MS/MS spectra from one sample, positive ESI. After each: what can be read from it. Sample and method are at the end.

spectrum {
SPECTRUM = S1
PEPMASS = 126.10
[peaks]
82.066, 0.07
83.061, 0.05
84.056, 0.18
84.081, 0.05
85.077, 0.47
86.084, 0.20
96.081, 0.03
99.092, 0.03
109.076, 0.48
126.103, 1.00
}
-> No confident match or formula. It comes off at 569 s.

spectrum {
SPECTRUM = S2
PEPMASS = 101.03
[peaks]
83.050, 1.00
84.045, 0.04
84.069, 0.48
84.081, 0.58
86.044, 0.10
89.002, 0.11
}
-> Not annotated. It comes off at 569 s.

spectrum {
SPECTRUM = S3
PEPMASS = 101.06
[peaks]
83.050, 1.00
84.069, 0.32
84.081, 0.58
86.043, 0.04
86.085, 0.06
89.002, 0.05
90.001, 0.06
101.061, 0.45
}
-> Fragments with one fitting formula: 83.050 C5H7O+. It comes off at 571 s.

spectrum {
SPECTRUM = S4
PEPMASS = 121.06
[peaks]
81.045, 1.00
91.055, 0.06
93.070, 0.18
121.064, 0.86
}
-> Unknown. It comes off at 571 s.

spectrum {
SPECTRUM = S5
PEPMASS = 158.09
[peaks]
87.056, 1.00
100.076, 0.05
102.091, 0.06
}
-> No confident match or formula. It comes off at 571 s.

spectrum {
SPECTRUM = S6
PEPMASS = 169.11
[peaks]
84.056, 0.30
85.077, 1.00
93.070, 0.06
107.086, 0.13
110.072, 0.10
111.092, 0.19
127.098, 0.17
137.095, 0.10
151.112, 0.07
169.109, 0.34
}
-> Fragments with one fitting formula: 111.092 C6H11N2+, 107.086 C8H11+, 93.070 C7H9+, 85.077 C4H9N2+. It comes off at 572 s.

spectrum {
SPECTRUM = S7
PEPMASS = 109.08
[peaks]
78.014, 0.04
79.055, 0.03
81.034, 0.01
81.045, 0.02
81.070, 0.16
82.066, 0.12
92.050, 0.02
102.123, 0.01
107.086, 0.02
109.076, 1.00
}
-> No confident match or formula. It comes off at 573 s.

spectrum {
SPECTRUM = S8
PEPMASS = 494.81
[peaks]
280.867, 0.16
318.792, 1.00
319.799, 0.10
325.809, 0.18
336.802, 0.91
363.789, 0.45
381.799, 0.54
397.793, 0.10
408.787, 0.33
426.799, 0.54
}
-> Reads as inorganic or metal-containing ion. It comes off at 574 s.

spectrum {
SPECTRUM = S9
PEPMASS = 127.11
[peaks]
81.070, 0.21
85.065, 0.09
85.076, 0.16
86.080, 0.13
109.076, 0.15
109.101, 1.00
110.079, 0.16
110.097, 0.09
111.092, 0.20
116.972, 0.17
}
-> Fragments with one fitting formula: 111.092 C6H11N2+, 109.101 C8H13+, 85.076 C4H9N2+, 81.070 C6H9+. It comes off at 574 s.

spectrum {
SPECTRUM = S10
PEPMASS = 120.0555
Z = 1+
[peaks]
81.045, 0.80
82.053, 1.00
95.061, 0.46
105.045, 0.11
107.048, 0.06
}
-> Fragments with one fitting formula: 81.045 C4H5N2+. It comes off at 575 s.

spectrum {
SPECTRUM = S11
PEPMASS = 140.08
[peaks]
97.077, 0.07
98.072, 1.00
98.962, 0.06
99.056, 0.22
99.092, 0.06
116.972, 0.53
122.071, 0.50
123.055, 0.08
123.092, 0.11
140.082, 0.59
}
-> Unknown. It comes off at 576 s.

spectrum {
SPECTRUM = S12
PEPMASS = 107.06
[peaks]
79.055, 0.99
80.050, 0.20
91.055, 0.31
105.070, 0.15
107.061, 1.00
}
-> Fragments with one fitting formula: 80.050 C5H6N+, 79.055 C6H7+. It comes off at 576 s.

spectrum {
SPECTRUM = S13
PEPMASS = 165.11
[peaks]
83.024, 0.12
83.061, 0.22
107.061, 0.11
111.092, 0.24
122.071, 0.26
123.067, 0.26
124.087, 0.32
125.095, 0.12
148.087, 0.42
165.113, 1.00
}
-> Possibly a dimer of the ion at 83.061. Fragments with one fitting formula: 111.092 C6H11N2+, 83.061 C4H7N2+. It comes off at 576 s.

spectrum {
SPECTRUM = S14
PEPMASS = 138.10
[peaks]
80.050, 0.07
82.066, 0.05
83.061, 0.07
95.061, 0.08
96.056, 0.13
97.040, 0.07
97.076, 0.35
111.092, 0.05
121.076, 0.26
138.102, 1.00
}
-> Not annotated. It comes off at 577 s.

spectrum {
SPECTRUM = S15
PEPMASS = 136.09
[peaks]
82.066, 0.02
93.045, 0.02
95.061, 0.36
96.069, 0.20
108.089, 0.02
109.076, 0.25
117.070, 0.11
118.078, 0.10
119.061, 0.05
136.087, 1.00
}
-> No confident match or formula. It comes off at 577 s.

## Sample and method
MS platform: Q Exactive
Study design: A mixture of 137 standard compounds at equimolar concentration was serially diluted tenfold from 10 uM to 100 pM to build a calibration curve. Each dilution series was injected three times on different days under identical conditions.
Sample metadata: method: Q Exactive; run type: standard; dose: 10 uM; material: mixture of 137 standard compounds
Title: 137 Standarts QE No Background
Tags: Calibration Curve, 137 Standards
